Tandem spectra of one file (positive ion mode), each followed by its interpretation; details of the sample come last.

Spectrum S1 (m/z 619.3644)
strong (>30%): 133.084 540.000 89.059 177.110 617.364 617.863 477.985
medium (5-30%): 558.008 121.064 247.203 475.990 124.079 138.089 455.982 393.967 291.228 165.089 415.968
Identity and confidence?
Low-mass fragments fit 89.059 C4H9O2+. Commonly read as 89.059 (polyethylene glycol unit), though other structures fit. No formula scored well. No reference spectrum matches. It comes off at 414 s.

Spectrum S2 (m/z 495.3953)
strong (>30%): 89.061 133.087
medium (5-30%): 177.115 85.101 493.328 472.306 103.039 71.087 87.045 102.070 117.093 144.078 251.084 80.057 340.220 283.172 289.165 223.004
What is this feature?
Best ion formula, uncertain: C26H55O8+. This ion alone may not settle the call. Estimated probability 0.80. It comes off at 442 s.
Peak formulas, by exact mass: 71.087 = C5H11+ | 85.101 = C6H13+ | 87.045 = C4H7O2+ | 89.061 = C4H9O2+ | 103.039 = C4H7O3+ | 117.093 = C6H13O2+ | 133.087 = C6H13O3+ | 283.172 = C12H27O7+

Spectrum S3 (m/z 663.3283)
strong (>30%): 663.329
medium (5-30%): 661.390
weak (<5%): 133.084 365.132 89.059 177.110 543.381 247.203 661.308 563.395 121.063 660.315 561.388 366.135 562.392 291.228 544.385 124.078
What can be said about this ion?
Low-mass fragments fit 89.059 C4H9O2+. Commonly read as 89.059 (polyethylene glycol unit), though other structures fit. No formula scored well. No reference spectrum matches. It comes off at 413 s.

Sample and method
Organism: Homo sapiens
Mass spectrometer: maXis
Preparation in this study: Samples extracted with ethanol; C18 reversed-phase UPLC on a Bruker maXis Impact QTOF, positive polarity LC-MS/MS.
Method: C18 RP-UPLC maXis Impact positive mode
Material: feces
Clinical group: healthy late preterm infant
Repository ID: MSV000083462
